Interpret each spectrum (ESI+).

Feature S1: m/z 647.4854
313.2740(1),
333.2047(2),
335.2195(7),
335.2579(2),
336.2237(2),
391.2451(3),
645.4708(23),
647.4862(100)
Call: Tentative composition C37H68NaO7+. Elutes at 606 s.

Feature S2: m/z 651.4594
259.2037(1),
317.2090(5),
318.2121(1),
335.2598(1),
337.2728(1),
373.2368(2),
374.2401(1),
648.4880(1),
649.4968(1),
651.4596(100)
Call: Likely formula C39H64O6 ([M+Na]+, ion C39H64NaO6+). Elutes at 613 s.
Peak formulas, by exact mass: 259.2037 = C16H28NaO+ | 317.2090 = C18H30NaO3+ | 373.2368 = C23H33O4+ | 651.4596 = C39H64NaO6+ (precursor)

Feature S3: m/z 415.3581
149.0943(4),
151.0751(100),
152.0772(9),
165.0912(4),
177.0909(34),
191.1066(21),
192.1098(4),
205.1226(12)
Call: Tentative composition C28H47O2+. Likely class: Prenol lipids. Elutes at 613 s.
Peak formulas, by exact mass: 151.0751 = C9H11O2+ | 165.0912 = C10H13O2+ | 177.0909 = C11H13O2+ | 191.1066 = C12H15O2+ | 205.1226 = C13H17O2+
Chance of each structure for C28H46O2 [M+H]+: CC(C)=CCCC(C)CCCC(C)CCCC1(C)CCc2cc(O)c(C)c(C)c2O1, p=0.28 | CC(C)=CCCC(C)CCCC(C)CCCC1(C)CCc2c(C)c(O)cc(C)c2O1, p=0.13 | none of these, p=0.59

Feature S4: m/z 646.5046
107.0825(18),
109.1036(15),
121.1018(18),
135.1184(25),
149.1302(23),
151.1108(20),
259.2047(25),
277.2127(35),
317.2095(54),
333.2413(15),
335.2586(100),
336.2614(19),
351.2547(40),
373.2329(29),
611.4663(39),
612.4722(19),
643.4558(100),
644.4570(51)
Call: Mass differences fit H2O + NH3 to 611.4663. Low-mass fragments fit 121.1018 C9H13+. No confident formula. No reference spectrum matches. Elutes at 615 s.

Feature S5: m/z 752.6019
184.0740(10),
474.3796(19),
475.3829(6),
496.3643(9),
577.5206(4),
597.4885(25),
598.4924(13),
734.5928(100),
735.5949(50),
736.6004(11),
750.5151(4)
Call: Tentative composition C44H82NO8+. The call may need more than this one scan. Elutes at 624 s.
Peak formulas, by exact mass: 474.3796 = C26H52NO6+ | 496.3643 = C28H50NO6+ | 577.5206 = C37H69O4+ | 734.5928 = C44H80NO7+ (H2O lost)

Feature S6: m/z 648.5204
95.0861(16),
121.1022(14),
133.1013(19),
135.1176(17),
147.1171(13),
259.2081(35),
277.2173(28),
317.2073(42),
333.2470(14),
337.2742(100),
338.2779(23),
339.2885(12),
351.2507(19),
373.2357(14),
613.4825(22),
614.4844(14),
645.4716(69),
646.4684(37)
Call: Likely formula C39H66O6 ([M+NH4]+, ion C39H70NO6+). Elutes at 632 s.

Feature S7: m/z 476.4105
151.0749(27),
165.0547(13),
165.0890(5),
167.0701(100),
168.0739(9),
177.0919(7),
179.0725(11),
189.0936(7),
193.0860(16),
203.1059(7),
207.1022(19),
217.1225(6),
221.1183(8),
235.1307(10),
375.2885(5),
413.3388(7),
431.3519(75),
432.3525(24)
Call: Mass differences fit C2H7N to 431.3519. Tentative formulas, best first: C30H54NO3+ (score 0.80, explains 68%). Top candidate: [M+H]+ of C30H53NO3. If C30H54NO3+: fragments: 431.3519 C28H47O3+, 375.2885 C24H39O3+, 221.1183 C13H17O3+, 217.1225 C14H17O2+, 207.1022 C12H15O3+, 203.1059 C13H15O2+, 193.0860 C11H13O3+, 177.0919 C11H13O2+, 167.0701 C9H11O3+, 165.0547 C9H9O3+, 151.0749 C9H11O2+. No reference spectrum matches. Elutes at 639 s.

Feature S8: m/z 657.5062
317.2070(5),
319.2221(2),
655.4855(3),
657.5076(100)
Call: Ion formula C39H70NaO6+; adduct and structure open. This scan alone may not settle the call. Elutes at 676 s.

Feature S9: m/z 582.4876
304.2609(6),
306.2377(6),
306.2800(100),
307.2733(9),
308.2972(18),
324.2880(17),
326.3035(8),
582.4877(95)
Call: Likely formula C36H65NO3 ([M+Na]+, ion C36H65NNaO3+). This ion alone may not settle the call. Elutes at 682 s.
Peak formulas, by exact mass: 304.2609 = C18H35NNaO+ | 306.2800 = C20H36NO+ | 324.2880 = C18H39NNaO2+ | 582.4877 = C36H65NNaO3+ (precursor)

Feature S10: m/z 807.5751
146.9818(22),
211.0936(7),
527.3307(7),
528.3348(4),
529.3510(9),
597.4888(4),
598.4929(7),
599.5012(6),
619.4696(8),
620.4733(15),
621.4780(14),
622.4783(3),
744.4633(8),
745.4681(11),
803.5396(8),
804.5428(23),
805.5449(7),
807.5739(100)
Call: Tentative composition C44H82NNaO8P+. What was isolated is the M+1 isotope of that ion. Elutes at 686 s.

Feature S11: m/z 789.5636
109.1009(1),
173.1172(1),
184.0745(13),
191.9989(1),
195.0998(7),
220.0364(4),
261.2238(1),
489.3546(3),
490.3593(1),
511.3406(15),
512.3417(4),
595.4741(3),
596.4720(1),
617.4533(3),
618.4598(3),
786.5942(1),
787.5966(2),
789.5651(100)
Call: Low-mass fragments fit 173.1172 C9H17O3+, 109.1009 C8H13+. No confident formula. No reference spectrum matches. Elutes at 689 s.

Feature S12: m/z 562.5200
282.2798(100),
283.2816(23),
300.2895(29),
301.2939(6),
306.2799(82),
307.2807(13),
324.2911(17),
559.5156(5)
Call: Likely formula C36H67NO3 ([M+H]+, ion C36H68NO3+). Likely class: Fatty Acyls. Elutes at 708 s.
Peak formulas, by exact mass: 282.2798 = C18H36NO+ | 300.2895 = C18H38NO2+ | 306.2799 = C20H36NO+ | 324.2911 = C20H38NO2+
Chance of each structure for C36H67NO3 [M+H]+: N-hexadecanoyl-N-(2-hydroxyethyl)octadeca-9,12-dienamide, CCCCCC=CCC=CCCCCCCCC(=O)N(CCO)C(=O)CCCCCCCCCCCCCCC, p=0.21 | 2-(hexadecanoylamino)ethyl (9Z,12Z)-octadeca-9,12-dienoate, CCCCCC=CCC=CCCCCCCCC(=O)OCCNC(=O)CCCCCCCCCCCCCCC, p=0.16 | none of these, p=0.63

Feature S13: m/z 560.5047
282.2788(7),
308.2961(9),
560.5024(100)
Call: Tentative composition C36H66NO3+. Likely class: Sphingolipids. Elutes at 743 s.
Peak formulas, by exact mass: 282.2788 = C18H36NO+ | 308.2961 = C20H38NO+ | 560.5024 = C36H66NO3+ (precursor)

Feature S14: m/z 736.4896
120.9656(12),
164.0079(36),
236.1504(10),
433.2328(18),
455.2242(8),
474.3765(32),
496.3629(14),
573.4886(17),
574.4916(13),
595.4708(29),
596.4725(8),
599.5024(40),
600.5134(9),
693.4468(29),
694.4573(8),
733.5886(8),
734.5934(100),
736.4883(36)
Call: Ion formula C39H72NNaO8P+; adduct and structure open. Likely class: Glycerophospholipids. Elutes at 750 s.
Peak formulas, by exact mass: 164.0079 = C2H8NNaO4P+ | 433.2328 = C19H39NaO7P+ | 573.4886 = C37H65O4+ | 599.5024 = C37H68NaO4+ | 600.5134 = C35H71NO4P+ | 693.4468 = C37H67NaO8P+ (C2H5N lost) | 736.4883 = C39H72NNaO8P+ (precursor)

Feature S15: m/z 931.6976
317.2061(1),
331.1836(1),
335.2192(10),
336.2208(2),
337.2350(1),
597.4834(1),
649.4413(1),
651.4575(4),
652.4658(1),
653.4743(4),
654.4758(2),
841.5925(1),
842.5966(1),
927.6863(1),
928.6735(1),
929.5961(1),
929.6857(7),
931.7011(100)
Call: Tentative composition C57H96NaO8+. Elutes at 761 s.
Peak formulas, by exact mass: 335.2192 = C18H32NaO4+ | 337.2350 = C18H34NaO4+ | 597.4834 = C37H66NaO4+ | 651.4575 = C39H64NaO6+ | 652.4658 = C39H65NaO6+• | 653.4743 = C39H66NaO6+ | 931.7011 = C57H96NaO8+ (precursor)

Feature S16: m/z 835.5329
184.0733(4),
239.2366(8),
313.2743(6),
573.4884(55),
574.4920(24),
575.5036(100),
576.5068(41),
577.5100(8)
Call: Tentatively the lipid PI 34:2 (C43H79O13P, [M+H]+). Elutes at 791 s.
Peak formulas, by exact mass: 239.2366 = C16H31O+ | 313.2743 = C19H37O3+ | 573.4884 = C37H65O4+ | 575.5036 = C37H67O4+

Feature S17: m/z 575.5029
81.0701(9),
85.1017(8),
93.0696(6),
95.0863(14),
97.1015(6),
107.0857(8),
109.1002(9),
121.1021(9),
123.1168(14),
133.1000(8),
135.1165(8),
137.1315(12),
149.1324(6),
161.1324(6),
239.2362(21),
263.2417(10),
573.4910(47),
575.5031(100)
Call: Tentative composition C37H67O4+. Elutes at 793 s.
Peak formulas, by exact mass: 81.0701 = C6H9+ | 85.1017 = C6H13+ | 93.0696 = C7H9+ | 95.0863 = C7H11+ | 97.1015 = C7H13+ | 107.0857 = C8H11+ | 121.1021 = C9H13+ | 123.1168 = C9H15+ | 135.1165 = C10H15+ | 149.1324 = C11H17+ | 161.1324 = C12H17+ | 239.2362 = C16H31O+ | 575.5031 = C37H67O4+ (precursor)

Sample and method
Source given for the study: food metagenome
MS platform: maXis
Extract: ethanol-water
Material: food
Method: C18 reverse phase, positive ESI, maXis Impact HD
Title: GFOP - Food - Plate1-26;28
Tags: Food, Global FoodOmics, GFOP, Beverage
Accession: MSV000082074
